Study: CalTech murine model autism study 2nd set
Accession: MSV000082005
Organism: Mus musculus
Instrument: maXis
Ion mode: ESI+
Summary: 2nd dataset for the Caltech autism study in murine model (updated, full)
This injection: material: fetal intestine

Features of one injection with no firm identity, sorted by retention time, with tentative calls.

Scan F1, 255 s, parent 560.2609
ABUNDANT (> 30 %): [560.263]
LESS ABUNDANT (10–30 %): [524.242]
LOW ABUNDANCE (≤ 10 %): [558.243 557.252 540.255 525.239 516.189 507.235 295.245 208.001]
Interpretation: Losses from the precursor: HF to 540.255, 2 H2O to 524.242.

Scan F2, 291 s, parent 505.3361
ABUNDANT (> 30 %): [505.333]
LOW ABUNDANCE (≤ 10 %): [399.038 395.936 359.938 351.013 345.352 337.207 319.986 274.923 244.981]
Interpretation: Ion formula probably C24H50NaO9+. Another ion of the same compound would help confirm this.

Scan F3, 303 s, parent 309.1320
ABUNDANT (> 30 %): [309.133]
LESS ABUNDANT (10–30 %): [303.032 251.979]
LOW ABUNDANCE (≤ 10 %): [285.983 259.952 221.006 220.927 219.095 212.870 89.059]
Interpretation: Ion formula probably C14H22NaO6+. Another ion of the same compound would help confirm this.

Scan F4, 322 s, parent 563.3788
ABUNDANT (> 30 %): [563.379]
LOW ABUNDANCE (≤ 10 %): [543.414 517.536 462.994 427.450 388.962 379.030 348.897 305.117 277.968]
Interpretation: Ion formula probably C27H56NaO10+. Another ion of the same compound would help confirm this.

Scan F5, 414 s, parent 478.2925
ABUNDANT (> 30 %): [478.290 [C23H45NO7P+ precursor] 337.274 [C21H37O3+]]
LESS ABUNDANT (10–30 %): [460.285 [C23H43NO6P+ (H2O lost)] 338.275]
LOW ABUNDANCE (≤ 10 %): [461.282 435.254 [C21H40O7P+ (C2H5N lost)] 216.059 199.001 [C4H8O7P+] 173.028 81.071 [C6H9+]]
Interpretation: Likely the lipid LPE 18:2 (C23H44NO7P, [M+H]+). (p = 0.74)

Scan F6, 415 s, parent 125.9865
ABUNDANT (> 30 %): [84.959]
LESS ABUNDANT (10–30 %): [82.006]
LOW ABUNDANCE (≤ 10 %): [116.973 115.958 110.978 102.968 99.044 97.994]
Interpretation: Reads as inorganic or metal-containing ion. (p = 0.80)

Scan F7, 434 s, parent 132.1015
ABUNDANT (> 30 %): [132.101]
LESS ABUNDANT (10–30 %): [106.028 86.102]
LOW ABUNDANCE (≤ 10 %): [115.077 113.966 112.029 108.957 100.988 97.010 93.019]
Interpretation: Ion formula probably C6H14NO2+.

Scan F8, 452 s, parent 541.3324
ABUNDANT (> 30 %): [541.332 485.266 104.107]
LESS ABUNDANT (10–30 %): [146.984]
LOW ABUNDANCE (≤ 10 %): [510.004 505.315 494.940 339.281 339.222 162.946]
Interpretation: Not annotated.

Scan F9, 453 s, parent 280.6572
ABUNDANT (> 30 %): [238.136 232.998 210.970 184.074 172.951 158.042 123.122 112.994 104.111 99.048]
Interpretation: Not annotated.

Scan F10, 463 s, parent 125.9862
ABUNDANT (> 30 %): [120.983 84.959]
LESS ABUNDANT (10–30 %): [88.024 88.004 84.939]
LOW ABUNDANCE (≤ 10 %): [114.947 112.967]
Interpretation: Reads as inorganic or metal-containing ion. A better scan would help confirm this. (p = 0.52)

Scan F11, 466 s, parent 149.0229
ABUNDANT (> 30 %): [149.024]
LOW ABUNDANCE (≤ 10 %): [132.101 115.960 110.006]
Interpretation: Ion formula probably C8H5O3+. A better scan would help confirm this.

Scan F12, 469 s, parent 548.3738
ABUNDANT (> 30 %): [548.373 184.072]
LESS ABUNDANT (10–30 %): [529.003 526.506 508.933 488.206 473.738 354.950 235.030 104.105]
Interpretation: Ion formula probably C28H55NO7P+.

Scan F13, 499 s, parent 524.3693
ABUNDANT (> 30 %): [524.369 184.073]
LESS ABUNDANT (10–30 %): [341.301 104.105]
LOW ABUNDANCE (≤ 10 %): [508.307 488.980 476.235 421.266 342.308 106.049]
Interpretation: The ion is C26H55NO7P+.

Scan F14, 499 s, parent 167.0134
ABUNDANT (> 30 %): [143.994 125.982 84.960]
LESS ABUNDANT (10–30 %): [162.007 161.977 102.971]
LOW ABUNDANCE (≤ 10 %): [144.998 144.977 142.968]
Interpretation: Reads as inorganic or metal-containing ion. (p = 0.80)

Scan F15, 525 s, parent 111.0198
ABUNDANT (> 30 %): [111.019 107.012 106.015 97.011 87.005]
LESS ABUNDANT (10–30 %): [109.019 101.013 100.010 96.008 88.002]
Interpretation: Ion formula probably C2H8O3P+. A better scan would help confirm this. Some main peaks are unassigned, so the spectrum may be mixed.
